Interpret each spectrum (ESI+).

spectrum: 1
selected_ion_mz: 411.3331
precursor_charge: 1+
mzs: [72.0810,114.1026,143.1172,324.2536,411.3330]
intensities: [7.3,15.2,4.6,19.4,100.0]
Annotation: Composition C22H43N4O3+; not identified further. A better scan would help confirm this. Confidence 0.96. Eluted at 4.2 min.
Peaks:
- m/z 72.0810 C4H10N+
- m/z 114.1026 C5H12N3+
- m/z 143.1172 C7H15N2O+
- m/z 324.2536 C19H34NO3+ loss of C3H9N3
- m/z 411.3330 precursor

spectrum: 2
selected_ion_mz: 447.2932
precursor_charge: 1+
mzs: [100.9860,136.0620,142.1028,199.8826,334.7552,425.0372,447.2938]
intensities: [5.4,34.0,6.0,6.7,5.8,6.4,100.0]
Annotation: Composition C21H44NaO8+; not identified further. This ion alone may not settle the call. Eluted at 4.2 min.

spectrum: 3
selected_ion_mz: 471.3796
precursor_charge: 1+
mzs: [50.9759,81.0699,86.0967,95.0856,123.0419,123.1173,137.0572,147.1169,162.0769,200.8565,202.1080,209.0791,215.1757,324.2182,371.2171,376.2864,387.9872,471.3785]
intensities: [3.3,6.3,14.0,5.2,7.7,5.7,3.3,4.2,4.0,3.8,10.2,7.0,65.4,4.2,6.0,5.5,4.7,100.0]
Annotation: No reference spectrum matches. Tentative formulas, best first: C26H51N2O5+, score 0.56. If C26H51N2O5+: fragments: 215.1757 C11H23N2O2+, 202.1080 C9H16NO4+, 162.0769 C6H12NO4+, 147.1169 C11H15+, 123.1173 C9H15+, 95.0856 C7H11+, 86.0967 C5H12N+, 81.0699 C6H9+. Eluted at 4.3 min.

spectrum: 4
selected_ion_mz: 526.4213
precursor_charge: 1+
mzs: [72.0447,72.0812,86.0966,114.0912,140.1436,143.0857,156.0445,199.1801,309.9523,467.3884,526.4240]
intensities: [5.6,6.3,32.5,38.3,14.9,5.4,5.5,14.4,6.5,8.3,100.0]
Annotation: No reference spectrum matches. Tentative formulas, best first: C29H56N3O5+, score 0.44. Small ions: 143.0857 C11H11+, 140.1436 C9H18N+, 114.0912 C6H12NO+, 86.0966 C5H12N+, 72.0812 C4H10N+, 72.0447 C3H6NO+. Eluted at 4.3 min.

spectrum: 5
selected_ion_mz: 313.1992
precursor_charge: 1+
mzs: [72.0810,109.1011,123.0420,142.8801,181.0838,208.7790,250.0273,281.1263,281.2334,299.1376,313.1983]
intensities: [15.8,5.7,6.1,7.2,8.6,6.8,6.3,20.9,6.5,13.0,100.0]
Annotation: Composition C15H30NaO5+; not identified further. This ion alone may not settle the call. Eluted at 4.3 min.

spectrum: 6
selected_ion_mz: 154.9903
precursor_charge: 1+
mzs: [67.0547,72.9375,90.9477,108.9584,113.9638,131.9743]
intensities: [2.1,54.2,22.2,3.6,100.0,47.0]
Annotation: Likely inorganic or metal-containing ion. Confidence 0.80. Eluted at 4.3 min.

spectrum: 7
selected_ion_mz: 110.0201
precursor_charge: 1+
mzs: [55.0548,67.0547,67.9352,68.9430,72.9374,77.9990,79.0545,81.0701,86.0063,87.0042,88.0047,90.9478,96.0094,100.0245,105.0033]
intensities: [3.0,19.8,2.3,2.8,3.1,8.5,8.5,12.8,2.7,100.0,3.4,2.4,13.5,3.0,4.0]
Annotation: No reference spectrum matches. No confident formula. Eluted at 4.3 min.

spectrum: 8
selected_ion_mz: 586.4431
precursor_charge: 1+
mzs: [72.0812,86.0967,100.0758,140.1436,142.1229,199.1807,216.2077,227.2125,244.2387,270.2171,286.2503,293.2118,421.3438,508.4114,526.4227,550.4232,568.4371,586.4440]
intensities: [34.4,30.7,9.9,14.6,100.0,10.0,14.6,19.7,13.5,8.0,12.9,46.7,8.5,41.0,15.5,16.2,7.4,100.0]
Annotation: Ion formula probably C31H60N3O7+. Confidence 0.81. Eluted at 4.4 min.
Peaks:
- m/z 72.0812 C4H10N+
- m/z 86.0967 C5H12N+
- m/z 100.0758 C5H10NO+
- m/z 140.1436 C9H18N+
- m/z 142.1229 C8H16NO+
- m/z 199.1807 C11H23N2O+
- m/z 216.2077 C11H26N3O+
- m/z 227.2125 C13H27N2O+
- m/z 244.2387 C13H30N3O+
- m/z 270.2171 C14H28N3O2+
- m/z 293.2118 C18H29O3+
- m/z 421.3438 C25H45N2O3+
- m/z 508.4114 C29H54N3O4+ loss of C2H6O3
- m/z 526.4227 C29H56N3O5+ loss of C2H4O2
- m/z 550.4232 C31H56N3O5+ loss of 2 H2O
- m/z 586.4440 precursor

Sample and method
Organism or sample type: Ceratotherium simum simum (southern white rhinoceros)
Acquired on: Q Exactive
Run details: setting: zoo; method: C18 reverse phase, positive ESI, Q Exactive; extract: methanol-water (1:1); sex: female; latitude and longitude as deposited: 32.88 N, 117.23 W; material: feces; health: healthy
Project: SD Zoo - Rhino fecal samples 2019
